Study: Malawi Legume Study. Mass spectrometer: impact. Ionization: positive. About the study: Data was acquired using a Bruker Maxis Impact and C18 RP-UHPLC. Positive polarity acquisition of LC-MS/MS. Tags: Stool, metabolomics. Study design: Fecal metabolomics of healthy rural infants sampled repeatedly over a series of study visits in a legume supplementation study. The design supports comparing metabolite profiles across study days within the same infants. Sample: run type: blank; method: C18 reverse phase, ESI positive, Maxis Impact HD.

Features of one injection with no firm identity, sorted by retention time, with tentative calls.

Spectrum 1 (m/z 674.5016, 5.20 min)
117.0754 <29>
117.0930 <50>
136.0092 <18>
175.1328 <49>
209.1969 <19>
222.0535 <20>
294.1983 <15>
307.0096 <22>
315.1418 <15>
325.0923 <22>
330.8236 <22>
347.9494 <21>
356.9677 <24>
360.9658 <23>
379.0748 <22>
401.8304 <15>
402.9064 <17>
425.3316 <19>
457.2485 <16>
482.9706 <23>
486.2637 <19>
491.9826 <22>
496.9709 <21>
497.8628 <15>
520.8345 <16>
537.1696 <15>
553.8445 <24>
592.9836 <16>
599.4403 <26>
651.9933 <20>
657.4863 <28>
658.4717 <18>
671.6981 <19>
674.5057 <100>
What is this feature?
Best ion formula, uncertain: C33H72NO12+. A better scan would help confirm this. Much of the strong signal is not assigned to this ion.

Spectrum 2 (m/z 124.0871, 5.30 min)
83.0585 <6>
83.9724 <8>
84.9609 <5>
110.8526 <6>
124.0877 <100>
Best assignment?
Best ion formula, uncertain: C6H10N3+.

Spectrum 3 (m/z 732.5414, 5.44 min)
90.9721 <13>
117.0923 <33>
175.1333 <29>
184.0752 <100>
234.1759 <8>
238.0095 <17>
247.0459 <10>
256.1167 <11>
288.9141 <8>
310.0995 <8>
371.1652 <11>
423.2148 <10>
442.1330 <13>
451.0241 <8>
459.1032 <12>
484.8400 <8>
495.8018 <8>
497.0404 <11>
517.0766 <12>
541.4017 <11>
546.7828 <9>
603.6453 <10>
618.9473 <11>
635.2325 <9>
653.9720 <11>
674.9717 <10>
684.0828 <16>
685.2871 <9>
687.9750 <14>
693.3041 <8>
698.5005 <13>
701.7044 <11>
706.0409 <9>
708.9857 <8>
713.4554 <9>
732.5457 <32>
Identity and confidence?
Low-mass fragments fit 117.0923 C6H13O2+. Formula candidates: C43H74NO8+ 0.29.

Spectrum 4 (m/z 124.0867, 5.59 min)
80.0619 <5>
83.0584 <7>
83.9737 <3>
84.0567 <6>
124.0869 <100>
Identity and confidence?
Ion formula C6H10N3+; adduct and structure open.

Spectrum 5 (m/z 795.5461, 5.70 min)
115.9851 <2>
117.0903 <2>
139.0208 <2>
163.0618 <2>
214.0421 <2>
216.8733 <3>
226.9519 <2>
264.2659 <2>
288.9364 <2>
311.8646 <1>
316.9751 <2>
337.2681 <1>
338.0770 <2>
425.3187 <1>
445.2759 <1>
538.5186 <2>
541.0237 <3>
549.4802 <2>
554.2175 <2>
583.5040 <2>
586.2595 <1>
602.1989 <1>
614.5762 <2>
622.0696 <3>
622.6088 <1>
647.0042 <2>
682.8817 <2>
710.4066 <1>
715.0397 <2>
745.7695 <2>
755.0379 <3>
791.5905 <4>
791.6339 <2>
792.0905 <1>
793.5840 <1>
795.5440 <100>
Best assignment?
Best ion formula, uncertain: C39H80NaO14+. This ion alone may not settle the call.

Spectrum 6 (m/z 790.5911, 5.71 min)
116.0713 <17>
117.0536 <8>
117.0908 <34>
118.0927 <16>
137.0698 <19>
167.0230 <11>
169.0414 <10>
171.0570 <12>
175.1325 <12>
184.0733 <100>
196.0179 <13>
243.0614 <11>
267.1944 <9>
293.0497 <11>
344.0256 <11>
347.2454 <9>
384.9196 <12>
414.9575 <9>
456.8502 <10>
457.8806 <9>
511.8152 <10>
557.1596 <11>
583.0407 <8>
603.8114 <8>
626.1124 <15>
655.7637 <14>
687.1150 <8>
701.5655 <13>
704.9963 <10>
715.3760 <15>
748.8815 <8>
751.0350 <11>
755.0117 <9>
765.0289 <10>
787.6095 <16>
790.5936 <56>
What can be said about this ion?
Low-mass fragments fit 117.0536 C5H9O3+, 116.0713 C5H10NO2+.

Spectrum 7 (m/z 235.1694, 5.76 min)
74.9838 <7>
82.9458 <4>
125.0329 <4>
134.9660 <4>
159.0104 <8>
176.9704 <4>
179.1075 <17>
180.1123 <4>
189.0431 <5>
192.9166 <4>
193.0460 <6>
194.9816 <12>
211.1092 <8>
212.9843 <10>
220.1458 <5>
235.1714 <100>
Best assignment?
Mass differences fit C4H8 to 179.1075. Best ion formula, uncertain: C15H23O2+.

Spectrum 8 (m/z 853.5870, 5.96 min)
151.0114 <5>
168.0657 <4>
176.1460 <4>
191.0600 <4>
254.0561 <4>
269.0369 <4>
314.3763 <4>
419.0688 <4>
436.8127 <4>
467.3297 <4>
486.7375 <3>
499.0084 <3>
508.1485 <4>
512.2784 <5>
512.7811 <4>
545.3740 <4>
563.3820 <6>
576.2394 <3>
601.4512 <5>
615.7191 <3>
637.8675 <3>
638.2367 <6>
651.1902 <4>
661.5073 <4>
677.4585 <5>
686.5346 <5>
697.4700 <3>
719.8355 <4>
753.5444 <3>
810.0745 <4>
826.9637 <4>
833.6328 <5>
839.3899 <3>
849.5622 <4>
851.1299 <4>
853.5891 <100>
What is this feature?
Ion formula C42H86NaO15+; adduct and structure open. This ion alone may not settle the call.

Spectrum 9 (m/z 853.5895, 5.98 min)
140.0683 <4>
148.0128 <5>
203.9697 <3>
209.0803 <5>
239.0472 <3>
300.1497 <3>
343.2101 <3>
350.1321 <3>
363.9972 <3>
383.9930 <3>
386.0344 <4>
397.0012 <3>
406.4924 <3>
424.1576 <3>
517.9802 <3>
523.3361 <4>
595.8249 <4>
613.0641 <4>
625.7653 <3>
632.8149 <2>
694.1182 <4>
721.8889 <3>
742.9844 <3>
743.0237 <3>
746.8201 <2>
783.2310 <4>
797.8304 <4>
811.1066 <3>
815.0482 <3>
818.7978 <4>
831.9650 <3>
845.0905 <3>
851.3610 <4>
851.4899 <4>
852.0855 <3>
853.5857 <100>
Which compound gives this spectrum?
Best ion formula, uncertain: C42H86NaO15+. This ion alone may not settle the call.

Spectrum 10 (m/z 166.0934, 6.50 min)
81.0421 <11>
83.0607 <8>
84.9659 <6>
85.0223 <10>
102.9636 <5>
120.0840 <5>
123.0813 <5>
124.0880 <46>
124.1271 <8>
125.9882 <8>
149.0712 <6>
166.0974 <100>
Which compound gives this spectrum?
Low-mass fragments fit 83.0607 C4H7N2+.

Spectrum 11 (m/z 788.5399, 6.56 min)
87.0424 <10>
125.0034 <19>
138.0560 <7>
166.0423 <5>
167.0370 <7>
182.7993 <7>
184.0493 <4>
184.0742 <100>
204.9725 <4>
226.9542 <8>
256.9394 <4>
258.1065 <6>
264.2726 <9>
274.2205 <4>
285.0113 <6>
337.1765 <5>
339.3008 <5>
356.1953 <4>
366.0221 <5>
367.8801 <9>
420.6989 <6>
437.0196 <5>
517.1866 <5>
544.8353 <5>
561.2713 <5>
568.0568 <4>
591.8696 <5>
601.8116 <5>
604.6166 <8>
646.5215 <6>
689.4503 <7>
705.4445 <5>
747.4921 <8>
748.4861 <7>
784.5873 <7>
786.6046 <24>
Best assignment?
C42H79NO10P+; most likely C42H78NO10P as [M+H]+. No structure assigned. A better scan would help confirm this.

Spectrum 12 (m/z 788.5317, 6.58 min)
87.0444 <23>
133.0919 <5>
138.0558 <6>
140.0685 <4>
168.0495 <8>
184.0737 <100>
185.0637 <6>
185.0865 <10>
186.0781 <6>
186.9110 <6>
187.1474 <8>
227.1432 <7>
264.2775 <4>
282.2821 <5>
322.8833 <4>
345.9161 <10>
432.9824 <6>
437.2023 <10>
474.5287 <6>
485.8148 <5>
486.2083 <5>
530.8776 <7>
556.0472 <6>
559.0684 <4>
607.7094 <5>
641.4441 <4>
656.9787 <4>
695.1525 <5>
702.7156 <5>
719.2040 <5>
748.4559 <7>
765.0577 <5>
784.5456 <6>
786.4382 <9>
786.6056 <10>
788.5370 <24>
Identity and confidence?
Low-mass fragments fit 138.0558 C7H8NO2+, 87.0444 C4H7O2+.

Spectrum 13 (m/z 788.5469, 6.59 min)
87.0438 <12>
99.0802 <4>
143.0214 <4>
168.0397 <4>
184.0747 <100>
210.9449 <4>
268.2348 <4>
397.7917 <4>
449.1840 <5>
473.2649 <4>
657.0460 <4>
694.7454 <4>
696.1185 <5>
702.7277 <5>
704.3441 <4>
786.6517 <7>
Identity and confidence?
Main product ions: 473.2649 C24H42O7P+, 87.0438 C4H7O2+. Best ion formula, uncertain: C42H79NO10P+. Likely class: Glycerophospholipids.

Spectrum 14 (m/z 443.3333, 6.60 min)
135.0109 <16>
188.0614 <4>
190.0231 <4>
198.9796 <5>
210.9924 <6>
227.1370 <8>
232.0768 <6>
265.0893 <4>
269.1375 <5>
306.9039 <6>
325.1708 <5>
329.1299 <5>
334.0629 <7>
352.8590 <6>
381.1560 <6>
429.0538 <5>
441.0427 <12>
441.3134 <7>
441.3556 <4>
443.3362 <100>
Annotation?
Best ion formula, uncertain: C23H48NaO6+. This ion alone may not settle the call.

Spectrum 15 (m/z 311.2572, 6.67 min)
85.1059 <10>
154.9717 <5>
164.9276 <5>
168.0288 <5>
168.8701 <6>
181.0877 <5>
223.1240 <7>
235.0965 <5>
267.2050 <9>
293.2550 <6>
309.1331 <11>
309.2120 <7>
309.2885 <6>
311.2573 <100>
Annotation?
Best ion formula, uncertain: C19H35O3+. A better scan would help confirm this.
